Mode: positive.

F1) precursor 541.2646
275.2010	100	C18H27O2+
293.2124	100
153.0916	29	C9H13O2+
294.2137	27
137.0955	25	C9H13O+
276.2047	25
257.1911	23	C18H25O+
247.2060	21	C17H27O+
121.1015	19	C9H13+
173.1322	19	C13H17+
191.1422	17	C13H19O+
149.0968	13	C10H13O+
187.1508	12
145.1011	12	C11H13+
179.1068	11	C11H15O2+
133.1009	11	C10H13+
201.1239	11
163.1502	11
111.0794	10
123.1176	10	C9H15+
107.0829	10
125.0954	9	C8H13O+
Call: Likely formula C27H40O11 ([M+H]+, ion C27H41O11+). Estimated probability 0.78. RT = 4.9 min

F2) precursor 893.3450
613.2656	100
490.1989	48
614.2708	41
645.2959	39
522.2203	27	C25H34N2O10+•
491.2031	22
523.2285	19	C25H35N2O10+
337.1161	19	C16H19NO7+•
646.2961	17	C32H44N3O11+
492.2103	17	C24H32N2O9+•
861.3152	14
450.1989	13
615.2762	12
449.1954	12	C27H29O6+
166.0869	11	C9H12NO2+
460.1868	9	C26H26N3O5+
204.0646	9
357.1443	8	C19H21N2O5+
325.1190	8	C18H17N2O4+
289.1538	8
738.2535	6	C41H40NO12+
893.3416	6	precursor
Call: Likely formula C44H52N4O16 ([M+H]+, ion C44H53N4O16+). Estimated probability 0.89. RT = 4.9 min.
Chance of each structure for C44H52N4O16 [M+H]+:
- C=CC1=C(C)C(Cc2[nH]c(C3c4[nH]c(Cc5[nH]c(C=O)c(C)c5CCOC5OC(COC(=O)CC(=O)O)C(O)C(O)C5O)c(C)c4C(=O)C3C(=O)OC)c(CCC(=O)O)c2C)NC1=O (in silico) (15%)
- other (85%)

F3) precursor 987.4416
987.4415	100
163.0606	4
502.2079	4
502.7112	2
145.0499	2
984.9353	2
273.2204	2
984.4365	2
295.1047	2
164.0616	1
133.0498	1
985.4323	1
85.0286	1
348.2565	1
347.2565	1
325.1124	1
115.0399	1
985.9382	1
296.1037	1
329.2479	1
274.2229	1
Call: Ion formula C45H72NaO22+; adduct and structure open. This ion alone may not settle the call. RT = 5.0 min

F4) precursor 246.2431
246.2438	100	precursor
228.2317	17	C14H30NO+
88.0768	10
102.0916	8
124.0902	5
106.0892	5
Call: Ion formula C14H32NO2+; adduct and structure open. This scan alone may not settle the call. Estimated probability 0.98. RT = 5.0 min

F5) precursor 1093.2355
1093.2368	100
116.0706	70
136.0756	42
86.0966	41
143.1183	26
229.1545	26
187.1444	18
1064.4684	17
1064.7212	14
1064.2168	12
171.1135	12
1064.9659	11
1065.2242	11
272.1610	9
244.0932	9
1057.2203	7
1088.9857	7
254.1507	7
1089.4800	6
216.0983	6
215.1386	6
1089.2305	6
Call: Fragments with one fitting formula: 143.1183 C7H15N2O+, 136.0756 C8H10NO+, 116.0706 C5H10NO2+, 86.0966 C5H12N+. RT = 5.3 min

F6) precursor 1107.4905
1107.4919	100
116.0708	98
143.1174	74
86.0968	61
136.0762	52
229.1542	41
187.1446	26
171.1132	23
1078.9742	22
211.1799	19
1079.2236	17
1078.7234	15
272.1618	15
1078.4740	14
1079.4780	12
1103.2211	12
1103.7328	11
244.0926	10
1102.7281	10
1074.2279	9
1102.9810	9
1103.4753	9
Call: Fragments with one fitting formula: 171.1132 C8H15N2O2+, 136.0762 C8H10NO+, 116.0708 C5H10NO2+, 86.0968 C5H12N+. RT = 5.3 min

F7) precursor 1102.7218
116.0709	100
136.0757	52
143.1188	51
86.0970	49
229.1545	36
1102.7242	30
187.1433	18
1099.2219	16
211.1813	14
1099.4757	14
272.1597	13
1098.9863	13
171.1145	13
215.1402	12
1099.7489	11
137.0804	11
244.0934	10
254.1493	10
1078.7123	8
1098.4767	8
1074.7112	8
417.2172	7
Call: Fragments with one fitting formula: 136.0757 C8H10NO+, 116.0709 C5H10NO2+, 86.0970 C5H12N+. RT = 5.3 min

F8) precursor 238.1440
178.1226	100	C11H16NO+
136.1117	25	C9H14N+
148.0762	16	C9H10NO+
238.1444	10	precursor
119.0856	8	C9H11+
109.0638	8
179.1253	7
150.1302	5
149.0814	5
162.0907	5	C10H12NO+
137.0961	4
109.1022	3
121.0906	2
108.0792	2
Call: Likely formula C13H19NO3 ([M+H]+, ion C13H20NO3+). Estimated probability 0.86. RT = 5.5 min

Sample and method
Species: Solanum lycopersicum
Instrument: maXis
Strain: cherry tomato
Organic: yes
Extract: ethanol-water (19:1)
Time: day 0
Setting: Grocery Store
Treatment: fresh
Material: tomato fruit
Method: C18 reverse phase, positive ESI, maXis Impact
Dataset: Sytem wide MS class 2018 Food group 2 tomato
